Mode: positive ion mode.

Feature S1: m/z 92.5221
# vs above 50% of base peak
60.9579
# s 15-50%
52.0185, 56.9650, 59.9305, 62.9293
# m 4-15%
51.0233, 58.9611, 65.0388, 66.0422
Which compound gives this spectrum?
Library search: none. No confident formula. tR 381 s.

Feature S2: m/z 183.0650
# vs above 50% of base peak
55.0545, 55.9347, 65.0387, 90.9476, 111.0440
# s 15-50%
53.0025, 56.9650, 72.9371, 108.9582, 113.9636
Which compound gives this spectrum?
Ion C9H11O4+, likely [M+H]+ of C9H10O4; structure open. Much of the strong signal is not assigned to this ion. tR 383 s.

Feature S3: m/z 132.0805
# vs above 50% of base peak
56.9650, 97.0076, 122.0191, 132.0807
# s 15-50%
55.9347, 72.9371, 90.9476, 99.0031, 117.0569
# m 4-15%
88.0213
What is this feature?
Tentative composition C9H10N+. Much of the strong signal is not assigned to this ion. tR 405 s.

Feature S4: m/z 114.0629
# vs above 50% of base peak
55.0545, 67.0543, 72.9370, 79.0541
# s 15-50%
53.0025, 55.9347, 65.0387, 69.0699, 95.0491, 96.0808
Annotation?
Tentative composition C6H9O2+. The selected precursor is its M+1 isotope peak. Estimated probability 0.90. tR 424 s.

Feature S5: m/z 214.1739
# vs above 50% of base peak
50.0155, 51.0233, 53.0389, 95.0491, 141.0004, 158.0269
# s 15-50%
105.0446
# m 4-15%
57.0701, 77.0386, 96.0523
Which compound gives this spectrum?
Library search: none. No confident formula. tR 461 s.

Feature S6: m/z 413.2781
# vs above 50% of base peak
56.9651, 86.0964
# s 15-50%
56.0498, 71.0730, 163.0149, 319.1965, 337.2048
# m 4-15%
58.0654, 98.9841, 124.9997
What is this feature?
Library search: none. No confident formula. Small ions: 86.0964 C5H12N+, 58.0654 C3H8N+, 56.0498 C3H6N+. tR 696 s.

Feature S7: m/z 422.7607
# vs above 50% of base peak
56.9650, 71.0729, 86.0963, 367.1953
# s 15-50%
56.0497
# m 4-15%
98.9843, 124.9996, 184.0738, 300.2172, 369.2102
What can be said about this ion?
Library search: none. No confident formula. Small ions: 86.0963 C5H12N+, 56.0497 C3H6N+. tR 799 s.

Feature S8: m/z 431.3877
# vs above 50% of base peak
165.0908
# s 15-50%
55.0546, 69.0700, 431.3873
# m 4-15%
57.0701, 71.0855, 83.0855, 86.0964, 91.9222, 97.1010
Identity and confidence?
[M+H]+ of C29H50O2; a weak lead is alpha-Tocopherol, Cc1c(C)c2c(c(C)c1O)CCC(C)(CCCC(C)CCCC(C)CCCC(C)C)O2 or something close to it. Class: Prenol lipids. Estimated probability 0.61. tR 802 s.
Candidates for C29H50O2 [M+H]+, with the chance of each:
  alpha-Tocopherol, Cc1c(C)c2c(c(C)c1O)CCC(C)(CCCC(C)CCCC(C)CCCC(C)C)O2 (61%)
  COc1cc2c(c(C)c1C)OC(C)(CCCC(C)CCCC(C)CCCC(C)C)CC2 (3%)
  not listed (36%)
Annotated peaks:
  431.3873 precursor
  165.0908 C10H13O2+
  97.1010 C7H13+
  83.0855 C6H11+
  71.0855 C5H11+
  69.0700 C5H9+
  57.0701 C4H9+
  55.0546 C4H7+

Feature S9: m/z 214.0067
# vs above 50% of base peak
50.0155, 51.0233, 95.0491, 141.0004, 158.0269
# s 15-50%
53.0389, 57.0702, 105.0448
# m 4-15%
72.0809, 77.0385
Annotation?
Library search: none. No confident formula. tR 841 s.

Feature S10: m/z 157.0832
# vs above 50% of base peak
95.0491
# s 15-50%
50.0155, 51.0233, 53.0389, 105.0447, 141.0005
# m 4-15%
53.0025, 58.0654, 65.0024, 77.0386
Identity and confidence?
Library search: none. Candidate ion formulas, none certain: C6H14NaO3+, score 0.11. tR 907 s.

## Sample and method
Organism: Homo sapiens
Instrument: Q Exactive
Material: plasma
Clinical group: first episode psychosis
Data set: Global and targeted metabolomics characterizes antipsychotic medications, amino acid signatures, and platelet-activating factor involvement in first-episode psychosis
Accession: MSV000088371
